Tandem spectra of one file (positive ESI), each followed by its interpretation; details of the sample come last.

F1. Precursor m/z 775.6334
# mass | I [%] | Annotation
184.073 | 100 | C5H15NO4P+
775.633 | 25 | C43H88N2O7P+ (precursor)
185.077 | 7 | 
98.982 | 1 | 
168.076 | 1 | 
86.097 | 1 | 
Call: Probably SM 38:1;O3, C43H88N2O7P, as [M]+. Elutes at 14.9 min.

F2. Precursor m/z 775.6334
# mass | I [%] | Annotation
184.073 | 100 | C5H15NO4P+
86.096 | 39 | C5H12N+
124.999 | 14 | C2H6O4P+
60.081 | 13 | C3H10N+
104.105 | 5 | 
185.078 | 4 | 
71.073 | 3 | 
236.236 | 3 | 
120.965 | 3 | 
71.086 | 2 | 
159.994 | 2 | 
72.044 | 2 | 
95.083 | 2 | 
151.070 | 2 | 
187.148 | 2 | 
168.076 | 2 | 
175.002 | 2 | 
618.554 | 1 | 
81.071 | 1 | 
440.175 | 1 | 
97.065 | 1 | 
Call: Probably SM 38:1;O3, C43H88N2O7P, as [M]+. Elutes at 15.1 min.

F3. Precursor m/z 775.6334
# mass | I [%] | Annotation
184.073 | 100 | C5H15NO4P+
86.096 | 48 | C5H12N+
125.000 | 16 | C2H6O4P+
185.077 | 10 | 
60.081 | 9 | C3H10N+
104.106 | 3 | 
87.100 | 3 | 
98.984 | 2 | 
58.065 | 1 | 
168.079 | 1 | 
71.073 | 1 | 
166.061 | 1 | 
236.236 | 1 | 
Call: Probably SM 38:1;O3, C43H88N2O7P, as [M]+. Elutes at 14.8 min.

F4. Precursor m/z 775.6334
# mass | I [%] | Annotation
184.073 | 100 | C5H15NO4P+
86.097 | 30 | C5H12N+
124.999 | 17 | C2H6O4P+
60.081 | 9 | C3H10N+
104.107 | 6 | C5H14NO+
185.080 | 5 | C9H13O4+
98.984 | 4 | 
61.086 | 3 | 
57.069 | 3 | 
168.079 | 3 | 
140.924 | 3 | 
89.059 | 3 | 
87.101 | 3 | 
470.670 | 2 | 
162.013 | 2 | 
85.101 | 2 | 
255.086 | 2 | 
421.342 | 1 | 
656.244 | 1 | 
186.077 | 1 | 
460.658 | 1 | 
56.050 | 1 | 
451.671 | 1 | 
265.068 | 1 | 
432.832 | 1 | 
Call: Ion formula C43H88N2O7P+; adduct and structure open. A better scan would help confirm this. Elutes at 15.1 min.

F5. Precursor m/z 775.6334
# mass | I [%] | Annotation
184.073 | 100 | C5H15NO4P+
86.097 | 26 | C5H12N+
125.000 | 21 | C2H6O4P+
60.081 | 13 | C3H10N+
104.107 | 6 | C5H14NO+
87.100 | 6 | 
127.004 | 3 | 
71.072 | 3 | 
126.002 | 3 | 
55.053 | 3 | 
184.049 | 3 | 
185.077 | 3 | 
166.064 | 2 | 
57.070 | 2 | 
361.227 | 2 | 
163.020 | 2 | 
164.015 | 2 | 
346.912 | 2 | 
87.044 | 2 | 
177.960 | 1 | 
139.005 | 1 | 
98.984 | 1 | 
67.055 | 1 | 
157.098 | 1 | 
196.074 | 1 | 
426.717 | 1 | 
144.999 | 1 | 
Call: Probably SM 38:1;O3, C43H88N2O7P, as [M]+. Elutes at 15.1 min.

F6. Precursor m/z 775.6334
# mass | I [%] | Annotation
184.073 | 100 | C5H15NO4P+
775.631 | 23 | C43H88N2O7P+ (precursor)
185.077 | 6 | 
696.431 | 2 | 
274.177 | 1 | 
89.058 | 1 | 
738.827 | 1 | 
357.150 | 1 | 
508.342 | 1 | 
593.573 | 1 | 
Call: A weak lead: SM 38:1;O3, C43H87N2O7P, [M+H]+. Elutes at 15.0 min.

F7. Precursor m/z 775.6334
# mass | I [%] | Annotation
184.073 | 100 | C5H15NO4P+
775.632 | 16 | C43H88N2O7P+ (precursor)
185.076 | 5 | 
186.077 | 4 | 
86.096 | 3 | 
758.620 | 2 | 
104.106 | 2 | 
296.243 | 1 | 
98.982 | 1 | 
508.343 | 1 | 
591.567 | 1 | 
451.532 | 1 | 
Call: Probably SM 38:1;O3, C43H88N2O7P, as [M]+. Elutes at 15.0 min.

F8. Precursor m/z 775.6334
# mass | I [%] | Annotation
184.073 | 100 | C5H15NO4P+
775.634 | 24 | C43H88N2O7P+ (precursor)
185.076 | 9 | 
86.096 | 6 | C5H12N+
758.621 | 4 | 
104.105 | 3 | 
696.436 | 3 | 
186.075 | 3 | 
438.395 | 2 | 
57.071 | 2 | 
660.145 | 2 | 
592.573 | 2 | 
125.000 | 2 | 
731.416 | 1 | 
359.255 | 1 | 
766.818 | 1 | 
Call: Probably SM 38:1;O3, C43H88N2O7P, as [M]+. Elutes at 15.1 min.

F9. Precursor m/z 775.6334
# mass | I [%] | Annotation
184.073 | 100 | C5H15NO4P+
775.632 | 21 | C43H88N2O7P+ (precursor)
185.076 | 9 | 
86.097 | 3 | 
104.107 | 2 | 
573.357 | 2 | 
387.288 | 2 | 
236.239 | 2 | 
522.360 | 2 | 
666.621 | 1 | 
757.618 | 1 | 
739.557 | 1 | 
591.602 | 1 | 
734.455 | 1 | 
Call: Probably SM 38:1;O3, C43H88N2O7P, as [M]+. Elutes at 15.1 min.

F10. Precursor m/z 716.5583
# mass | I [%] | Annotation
83.086 | 100 | C6H11+
55.054 | 66 | C4H7+
57.033 | 42 | C3H5O+
265.249 | 37 | 
57.070 | 34 | C4H9+
184.072 | 32 | C9H12O4+•
179.015 | 32 | 
85.103 | 31 | 
83.048 | 30 | 
163.076 | 28 | C10H11O2+
280.298 | 19 | C19H38N+
332.851 | 18 | 
81.068 | 18 | 
97.102 | 16 | C7H13+
77.016 | 10 | 
69.069 | 8 | 
288.895 | 7 | 
430.140 | 7 | 
135.120 | 7 | 
98.095 | 7 | 
109.098 | 6 | 
297.001 | 5 | 
281.297 | 5 | 
163.152 | 4 | 
184.204 | 3 | 
109.066 | 2 | 
55.075 | 2 | 
105.070 | 2 | 
Call: Best ion formula, uncertain: C40H79NO7P+. Likely class: Glycerophospholipids. Elutes at 15.1 min.

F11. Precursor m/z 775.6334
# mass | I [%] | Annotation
184.074 | 100 | C5H15NO4P+
86.096 | 48 | C5H12N+
125.000 | 12 | C2H6O4P+
60.082 | 8 | C3H10N+
185.076 | 8 | 
71.073 | 4 | 
104.106 | 3 | 
166.062 | 2 | 
71.085 | 2 | 
168.077 | 2 | 
85.101 | 2 | 
88.039 | 1 | 
58.036 | 1 | 
126.002 | 1 | 
351.045 | 1 | 
57.069 | 1 | 
363.112 | 1 | 
81.069 | 1 | 
58.065 | 1 | 
Call: Probably SM 38:1;O3, C43H88N2O7P, as [M]+. Elutes at 15.0 min.

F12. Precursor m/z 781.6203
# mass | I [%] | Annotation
184.073 | 100 | C5H15NO4P+
86.097 | 60 | C5H12N+
146.982 | 22 | 
57.069 | 16 | C4H9+
125.000 | 13 | C2H6O4P+
71.084 | 12 | 
93.070 | 10 | C7H9+
83.084 | 8 | 
95.084 | 8 | 
81.069 | 8 | C6H9+
185.077 | 8 | 
112.121 | 7 | 
57.032 | 7 | 
123.119 | 7 | 
104.106 | 7 | C5H14NO+
60.082 | 6 | C3H10N+
58.073 | 5 | 
79.055 | 5 | C6H7+
307.300 | 4 | C21H39O+
441.990 | 4 | 
109.100 | 4 | 
82.074 | 3 | 
433.177 | 3 | 
69.069 | 3 | 
337.217 | 3 | 
126.945 | 3 | 
147.986 | 2 | 
87.102 | 2 | 
Call: A weak lead: SM 40:4;O2, C45H85N2O6P, [M+H]+. A better scan would help confirm this. Elutes at 15.1 min.

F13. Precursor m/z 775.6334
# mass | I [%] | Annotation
184.073 | 100 | C5H15NO4P+
775.631 | 23 | C43H88N2O7P+ (precursor)
125.001 | 3 | 
137.136 | 2 | 
603.529 | 2 | 
104.107 | 2 | 
185.078 | 2 | 
383.163 | 2 | 
402.277 | 1 | 
691.476 | 1 | 
592.576 | 1 | 
769.798 | 1 | 
98.985 | 1 | 
476.267 | 1 | 
651.118 | 1 | 
591.574 | 1 | 
Call: Probably SM 38:1;O3, C43H87N2O7P, as [M+H]+. Elutes at 15.0 min.

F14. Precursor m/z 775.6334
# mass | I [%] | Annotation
184.073 | 100 | C5H15NO4P+
775.633 | 26 | C43H88N2O7P+ (precursor)
185.077 | 5 | 
636.933 | 1 | 
86.095 | 1 | 
57.070 | 1 | 
417.295 | 1 | 
62.963 | 1 | 
421.325 | 1 | 
104.105 | 1 | 
388.261 | 1 | 
186.076 | 1 | 
Call: Probably SM 38:1;O3, C43H88N2O7P, as [M]+. Elutes at 14.9 min.

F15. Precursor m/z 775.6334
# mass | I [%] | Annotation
184.073 | 100 | C5H15NO4P+
775.632 | 29 | C43H88N2O7P+ (precursor)
185.076 | 9 | 
86.096 | 4 | 
591.570 | 3 | 
595.828 | 2 | 
733.173 | 2 | 
757.624 | 1 | 
687.332 | 1 | 
389.310 | 1 | 
712.829 | 1 | 
748.694 | 1 | 
683.576 | 1 | 
Call: Probably SM 38:1;O3, C43H88N2O7P, as [M]+. Elutes at 15.0 min.

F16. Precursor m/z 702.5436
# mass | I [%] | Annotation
57.070 | 100 | C4H9+
57.034 | 73 | C3H5O+
97.100 | 68 | C7H13+
109.100 | 49 | C8H13+
83.084 | 48 | 
280.296 | 42 | 
95.084 | 41 | 
69.033 | 41 | C4H5O+
73.030 | 41 | 
247.240 | 41 | 
71.085 | 37 | C5H11+
77.037 | 36 | 
108.018 | 35 | 
69.070 | 31 | C5H9+
257.096 | 30 | 
80.056 | 30 | 
105.071 | 29 | 
194.116 | 27 | 
98.103 | 26 | 
89.059 | 25 | 
88.064 | 24 | 
135.118 | 24 | C10H15+
55.054 | 21 | C4H7+
124.972 | 20 | 
184.071 | 18 | 
169.010 | 12 | 
150.065 | 11 | 
93.068 | 9 | 
Call: Best ion formula, uncertain: C39H77NO7P+. Elutes at 15.1 min.

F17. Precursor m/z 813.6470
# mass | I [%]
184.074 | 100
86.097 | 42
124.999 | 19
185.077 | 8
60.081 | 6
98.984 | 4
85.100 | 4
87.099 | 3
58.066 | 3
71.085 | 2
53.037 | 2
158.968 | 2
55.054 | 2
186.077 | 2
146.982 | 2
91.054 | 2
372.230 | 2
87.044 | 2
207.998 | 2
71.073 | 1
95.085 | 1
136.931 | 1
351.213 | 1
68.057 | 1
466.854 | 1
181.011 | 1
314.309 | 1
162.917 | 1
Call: Fragments with one fitting formula: 86.097 C5H12N+, 60.081 C3H10N+. Elutes at 14.8 min.

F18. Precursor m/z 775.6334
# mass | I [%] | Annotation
184.073 | 100 | C5H15NO4P+
86.097 | 40 | C5H12N+
124.999 | 17 | C2H6O4P+
60.081 | 10 | C3H10N+
185.077 | 7 | 
104.107 | 6 | C5H14NO+
87.100 | 3 | 
166.063 | 2 | 
186.079 | 2 | 
57.070 | 2 | 
121.099 | 2 | 
67.055 | 2 | 
131.085 | 1 | 
474.318 | 1 | 
357.113 | 1 | 
125.094 | 1 | 
186.010 | 1 | 
Call: Probably SM 38:1;O3, C43H88N2O7P, as [M]+. Elutes at 15.0 min.

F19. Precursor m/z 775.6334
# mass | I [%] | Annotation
184.073 | 100 | C5H15NO4P+
775.632 | 26 | C43H88N2O7P+ (precursor)
185.077 | 8 | 
86.095 | 2 | 
104.107 | 2 | 
535.507 | 2 | 
168.075 | 1 | 
95.084 | 1 | 
57.033 | 1 | 
125.000 | 1 | 
Call: Probably SM 38:1;O3, C43H88N2O7P, as [M]+. Elutes at 14.9 min.

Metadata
Organism: Tunicata
Instrument: 6545 Q-TOF LC/MS
Preparation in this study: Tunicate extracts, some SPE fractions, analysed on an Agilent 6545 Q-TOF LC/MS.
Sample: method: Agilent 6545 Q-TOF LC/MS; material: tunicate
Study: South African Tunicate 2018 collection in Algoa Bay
